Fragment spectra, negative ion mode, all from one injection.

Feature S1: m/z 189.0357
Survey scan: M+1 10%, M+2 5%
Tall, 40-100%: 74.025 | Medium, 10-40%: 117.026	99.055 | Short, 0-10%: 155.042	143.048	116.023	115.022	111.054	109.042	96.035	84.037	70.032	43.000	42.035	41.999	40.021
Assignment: Low-mass fragments fit 74.025 C2H4NO2-. Tentative formulas, best first: C6H9N2O3S-, score 0.45. Observed at 3.8 min.

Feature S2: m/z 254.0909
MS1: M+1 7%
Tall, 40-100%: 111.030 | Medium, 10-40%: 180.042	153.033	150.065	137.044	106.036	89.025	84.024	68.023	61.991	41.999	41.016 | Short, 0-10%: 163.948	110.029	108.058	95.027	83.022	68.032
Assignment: Ion formula probably C9H12N5O4-. A better scan would help confirm this. Observed at 3.9 min.
Annotated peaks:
180.042 = C7H6N3O3-
89.025 = C3H5O3-
41.999 = CNO-

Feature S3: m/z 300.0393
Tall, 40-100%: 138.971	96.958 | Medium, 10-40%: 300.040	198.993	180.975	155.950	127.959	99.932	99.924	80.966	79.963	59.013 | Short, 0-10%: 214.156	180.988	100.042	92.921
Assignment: Tentatively N-Acetylglucosamine 6-sulfate, CC(=O)NC1C(O)OC(COS(=O)(=O)O)C(O)C1O (C8H15NO9S, [M-H]-). Observed at 3.8 min.
Possible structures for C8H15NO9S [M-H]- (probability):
N-Acetylglucosamine 6-sulfate, CC(=O)NC1C(O)OC(COS(=O)(=O)O)C(O)C1O: 68%
N-Acetylgalactosamine 6-sulfate, CC(=O)NC(C=O)C(O)C(O)C(O)COS(=O)(=O)O: 3%
none of these: 29%
Annotated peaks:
300.040 = precursor
198.993 = C4H7O7S-
138.971 = C2H3O5S-
100.042 = C4H6NO2-
96.958 = HO4S-
80.966 = HO3S-
59.013 = C2H3O2-

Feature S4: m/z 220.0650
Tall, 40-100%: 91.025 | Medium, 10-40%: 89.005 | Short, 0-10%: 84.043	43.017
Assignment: Ion formula probably C8H14NO4S-. A better scan would help confirm this. Much of the strong signal is not assigned to this ion. Observed at 4.0 min.

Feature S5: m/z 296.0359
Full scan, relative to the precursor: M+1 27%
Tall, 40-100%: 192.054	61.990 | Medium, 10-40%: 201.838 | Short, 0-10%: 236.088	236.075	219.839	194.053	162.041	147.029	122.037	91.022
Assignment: Tentative formulas, best first: C11H10N3O5S-, score 0.11. Observed at 4.0 min.

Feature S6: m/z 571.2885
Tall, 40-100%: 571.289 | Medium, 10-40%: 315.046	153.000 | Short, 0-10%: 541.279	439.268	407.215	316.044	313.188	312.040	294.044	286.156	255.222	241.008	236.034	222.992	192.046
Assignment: Ion formula probably C25H48O12P-. Observed at 4.0 min.

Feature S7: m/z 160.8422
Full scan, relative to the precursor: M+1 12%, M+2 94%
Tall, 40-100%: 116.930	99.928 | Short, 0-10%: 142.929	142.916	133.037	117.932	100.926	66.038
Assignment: Likely inorganic or metal-containing ion. A better scan would help confirm this. Observed at 3.8 min.

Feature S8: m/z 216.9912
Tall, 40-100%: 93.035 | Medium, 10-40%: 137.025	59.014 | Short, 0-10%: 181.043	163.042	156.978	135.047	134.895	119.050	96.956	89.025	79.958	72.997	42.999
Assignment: Ion formula probably C8H6ClO5-. Observed at 3.8 min.
Annotated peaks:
137.025 = C7H5O3-
93.035 = C6H5O-
59.014 = C2H3O2-

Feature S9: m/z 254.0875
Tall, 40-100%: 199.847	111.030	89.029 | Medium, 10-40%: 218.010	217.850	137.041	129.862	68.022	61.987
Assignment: Ion formula probably C9H12N5O4-. A better scan would help confirm this. Much of the strong signal is not assigned to this ion. Observed at 3.9 min.

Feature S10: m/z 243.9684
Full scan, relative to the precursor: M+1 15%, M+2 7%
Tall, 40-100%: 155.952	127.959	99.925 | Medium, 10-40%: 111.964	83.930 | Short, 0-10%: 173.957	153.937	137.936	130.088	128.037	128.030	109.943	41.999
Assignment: Likely inorganic or metal-containing ion. Observed at 3.8 min.

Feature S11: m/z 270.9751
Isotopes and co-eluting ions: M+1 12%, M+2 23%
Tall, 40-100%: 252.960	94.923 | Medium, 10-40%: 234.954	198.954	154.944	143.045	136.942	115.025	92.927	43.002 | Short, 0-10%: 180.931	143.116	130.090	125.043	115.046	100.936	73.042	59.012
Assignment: Neutral losses: 2 H2O to 234.954. Observed at 3.8 min.

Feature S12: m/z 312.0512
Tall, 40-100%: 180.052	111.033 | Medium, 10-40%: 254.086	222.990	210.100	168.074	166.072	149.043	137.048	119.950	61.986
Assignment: No annotation. Observed at 3.9 min.

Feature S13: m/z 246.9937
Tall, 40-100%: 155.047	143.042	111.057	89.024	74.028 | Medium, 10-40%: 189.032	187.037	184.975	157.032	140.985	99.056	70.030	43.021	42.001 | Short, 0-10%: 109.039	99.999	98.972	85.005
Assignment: Low-mass fragments fit 89.024 C3H5O3-, 43.021 C2H3O-. Observed at 3.9 min.

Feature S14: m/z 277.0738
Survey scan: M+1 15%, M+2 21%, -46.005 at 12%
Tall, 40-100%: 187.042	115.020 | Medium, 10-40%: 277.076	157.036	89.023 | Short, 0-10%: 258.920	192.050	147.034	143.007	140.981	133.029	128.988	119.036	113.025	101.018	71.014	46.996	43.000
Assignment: Neutral losses: C6H10O5 to 115.020. Low-mass fragments fit 89.023 C3H5O3-, 71.014 C3H3O2-. Observed at 4.0 min.

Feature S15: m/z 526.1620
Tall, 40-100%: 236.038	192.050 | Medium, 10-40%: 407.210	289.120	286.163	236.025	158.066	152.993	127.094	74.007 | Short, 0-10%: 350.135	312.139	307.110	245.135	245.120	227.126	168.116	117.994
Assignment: Ion formula probably C26H28N3O7S-. A better scan would help confirm this. Observed at 4.0 min.
Annotated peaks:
236.038 = C11H10NO3S-
74.007 = C2H4NS-

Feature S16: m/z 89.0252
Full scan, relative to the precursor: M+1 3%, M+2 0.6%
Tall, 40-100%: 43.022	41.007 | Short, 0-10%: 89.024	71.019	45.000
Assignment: The ion is C3H5O3-. A better scan would help confirm this. Observed at 3.8 min.

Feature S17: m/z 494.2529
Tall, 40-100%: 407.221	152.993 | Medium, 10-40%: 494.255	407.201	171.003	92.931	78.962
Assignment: Ion formula probably C22H41NO9P-. A better scan would help confirm this. Much of the strong signal is not assigned to this ion. Observed at 3.9 min.

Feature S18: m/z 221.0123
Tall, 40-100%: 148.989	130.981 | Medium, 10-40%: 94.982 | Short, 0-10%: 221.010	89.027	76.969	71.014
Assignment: Likely metal adduct ion. Observed at 3.8 min.

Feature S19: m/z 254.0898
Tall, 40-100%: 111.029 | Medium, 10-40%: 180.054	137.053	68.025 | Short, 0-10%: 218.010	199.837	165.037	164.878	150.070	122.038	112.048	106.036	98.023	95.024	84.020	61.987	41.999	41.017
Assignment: Ion formula probably C9H12N5O4-. A better scan would help confirm this. Much of the strong signal is not assigned to this ion. Observed at 3.9 min.

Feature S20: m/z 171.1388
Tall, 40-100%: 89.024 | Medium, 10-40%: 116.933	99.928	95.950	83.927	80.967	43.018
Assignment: Ion formula probably C10H19O2-. Much of the strong signal is not assigned to this ion. The spectrum may be mixed. Observed at 3.8 min.

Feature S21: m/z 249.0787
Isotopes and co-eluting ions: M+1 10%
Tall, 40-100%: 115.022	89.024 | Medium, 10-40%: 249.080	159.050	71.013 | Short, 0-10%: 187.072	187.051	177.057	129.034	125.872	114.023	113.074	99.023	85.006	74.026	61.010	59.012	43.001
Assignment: Low-mass fragments fit 89.024 C3H5O3-, 71.013 C3H3O2-. Tentative formulas, best first: C10H17O5S-, score 0.13. Observed at 4.0 min.

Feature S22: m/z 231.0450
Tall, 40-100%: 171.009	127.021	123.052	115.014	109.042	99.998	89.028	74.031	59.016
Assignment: Ion C8H11N2O4S-, likely [M-H]- of C8H12N2O4S; structure open. A better scan would help confirm this. Observed at 3.9 min.
Annotated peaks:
127.021 = C6H7OS-
115.014 = C3H3N2O3-
109.042 = C5H5N2O-

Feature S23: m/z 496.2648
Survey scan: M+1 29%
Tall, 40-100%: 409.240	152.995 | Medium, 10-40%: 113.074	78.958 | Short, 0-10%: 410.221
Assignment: Likely the lipid LPS 16:0 (C22H44NO9P, [M-H]-). Observed at 4.0 min.
Annotated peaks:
152.995 = C3H6O5P-
78.958 = O3P-

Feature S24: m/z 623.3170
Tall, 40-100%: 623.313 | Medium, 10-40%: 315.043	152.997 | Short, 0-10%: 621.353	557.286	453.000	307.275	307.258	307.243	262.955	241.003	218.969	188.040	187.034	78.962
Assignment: Likely the lipid LPI 20:2 (C29H53O12P, [M-H]-). Observed at 3.9 min.
Annotated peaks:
623.313 = precursor
557.286 = C28H46O9P-
218.969 = C6H4O7P-
152.997 = C3H6O5P-

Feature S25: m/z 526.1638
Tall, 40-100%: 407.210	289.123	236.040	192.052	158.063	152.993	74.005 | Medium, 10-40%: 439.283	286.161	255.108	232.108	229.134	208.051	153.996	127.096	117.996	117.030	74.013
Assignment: Ion C26H28N3O7S-, likely [M-H]- of C26H29N3O7S; structure open. A better scan would help confirm this. Observed at 4.0 min.
Possible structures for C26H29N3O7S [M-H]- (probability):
CC1(C)SC(C(NC(=O)Cc2ccccc2)C(=O)O)N(C(=O)CNC(=O)Cc2ccccc2)C1C(=O)O: 19%
none of these: 81%
Annotated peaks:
236.040 = C11H10NO3S-
232.108 = C12H14N3O2-
229.134 = C14H17N2O-
192.052 = C6H10NO6-
117.996 = C3H4NO2S-
117.030 = C3H5N2O3-
74.005 = C2H4NS-

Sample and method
Organism or sample type: Homo sapiens
Instrument: ABI Sciex 6600 TripleTOF
Genotype: circLARP2 knockout
Material: Cultured cells
Strain: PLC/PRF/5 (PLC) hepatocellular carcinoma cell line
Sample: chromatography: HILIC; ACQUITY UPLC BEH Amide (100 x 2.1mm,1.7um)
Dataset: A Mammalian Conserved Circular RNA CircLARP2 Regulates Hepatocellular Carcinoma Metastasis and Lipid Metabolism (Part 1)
